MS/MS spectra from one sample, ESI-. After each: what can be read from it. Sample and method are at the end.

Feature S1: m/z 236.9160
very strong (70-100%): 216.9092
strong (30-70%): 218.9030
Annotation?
Reads as inorganic or metal-containing ion. A better scan would help confirm this. It comes off at 11.7 min.

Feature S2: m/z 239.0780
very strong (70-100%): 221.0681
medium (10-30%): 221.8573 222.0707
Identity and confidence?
The ion is C8H15O8-. A better scan would help confirm this. It comes off at 13.7 min.

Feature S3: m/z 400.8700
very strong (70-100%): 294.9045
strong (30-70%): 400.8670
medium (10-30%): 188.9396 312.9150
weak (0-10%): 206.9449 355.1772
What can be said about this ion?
Reads as inorganic or metal-containing ion. It comes off at 12.1 min.

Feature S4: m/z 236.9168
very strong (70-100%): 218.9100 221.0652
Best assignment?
Reads as inorganic or metal-containing ion. A better scan would help confirm this. It comes off at 11.6 min.

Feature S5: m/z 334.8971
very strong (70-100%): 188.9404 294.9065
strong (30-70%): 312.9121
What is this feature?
Reads as inorganic or metal-containing ion. It comes off at 12.0 min.

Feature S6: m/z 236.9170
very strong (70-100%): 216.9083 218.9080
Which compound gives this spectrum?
Reads as inorganic or metal-containing ion. A better scan would help confirm this. It comes off at 11.6 min.

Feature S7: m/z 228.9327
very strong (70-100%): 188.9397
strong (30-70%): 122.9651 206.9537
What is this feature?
Reads as inorganic or metal-containing ion. A better scan would help confirm this. It comes off at 14.9 min.

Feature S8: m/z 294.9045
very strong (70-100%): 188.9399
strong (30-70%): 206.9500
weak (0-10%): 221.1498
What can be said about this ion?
Reads as inorganic or metal-containing ion. It comes off at 12.0 min.

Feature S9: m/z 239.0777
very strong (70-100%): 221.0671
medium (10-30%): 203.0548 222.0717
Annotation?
Likely formula C8H16O8 ([M-H]-, ion C8H15O8-). A better scan would help confirm this. It comes off at 13.7 min.
Peaks:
  221.0671 C8H13O7- (H2O lost)

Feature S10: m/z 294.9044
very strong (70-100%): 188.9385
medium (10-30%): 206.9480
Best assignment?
Reads as inorganic or metal-containing ion. A better scan would help confirm this. It comes off at 12.1 min.

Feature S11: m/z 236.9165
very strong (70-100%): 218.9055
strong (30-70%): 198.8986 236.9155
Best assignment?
Reads as inorganic or metal-containing ion. A better scan would help confirm this. It comes off at 11.7 min.

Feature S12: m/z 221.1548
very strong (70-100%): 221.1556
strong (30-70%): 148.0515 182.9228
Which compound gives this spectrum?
Ion formula probably C14H21O2-. A better scan would help confirm this. It comes off at 13.7 min.

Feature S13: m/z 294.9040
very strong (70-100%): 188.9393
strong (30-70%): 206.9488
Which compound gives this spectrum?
Reads as inorganic or metal-containing ion. It comes off at 12.1 min.

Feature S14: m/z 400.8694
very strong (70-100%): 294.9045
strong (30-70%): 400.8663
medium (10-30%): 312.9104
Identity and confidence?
Reads as inorganic or metal-containing ion. A better scan would help confirm this. It comes off at 11.9 min.

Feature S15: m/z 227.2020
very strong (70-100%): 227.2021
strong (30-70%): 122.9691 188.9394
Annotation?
Ion formula probably C14H27O2-. Some main peaks are unassigned, so the spectrum may be mixed. It comes off at 14.8 min.

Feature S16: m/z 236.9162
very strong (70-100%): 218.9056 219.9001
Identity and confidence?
Reads as inorganic or metal-containing ion. A better scan would help confirm this. It comes off at 11.6 min.

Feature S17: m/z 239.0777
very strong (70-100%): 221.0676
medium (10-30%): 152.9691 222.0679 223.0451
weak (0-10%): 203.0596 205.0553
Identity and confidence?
Likely formula C8H16O8 ([M-H]-, ion C8H15O8-). A better scan would help confirm this. It comes off at 13.7 min.
Peaks:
  221.0676 C8H13O7- (H2O lost)
  223.0451 C7H11O8- (CH4 lost)

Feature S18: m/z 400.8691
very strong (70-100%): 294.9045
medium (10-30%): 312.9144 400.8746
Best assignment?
Reads as inorganic or metal-containing ion. A better scan would help confirm this. It comes off at 14.9 min.

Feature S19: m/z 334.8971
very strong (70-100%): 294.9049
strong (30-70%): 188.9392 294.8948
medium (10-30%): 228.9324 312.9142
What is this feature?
Reads as inorganic or metal-containing ion. It comes off at 12.1 min.

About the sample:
Species: Asparagopsis taxiformis
MS platform: Bruker timsTOF
Sampling year: 2023
Time: Summer
Material: gametophyte thalli
Sample metadata: site: Bat galim; fractiontype: I'
Data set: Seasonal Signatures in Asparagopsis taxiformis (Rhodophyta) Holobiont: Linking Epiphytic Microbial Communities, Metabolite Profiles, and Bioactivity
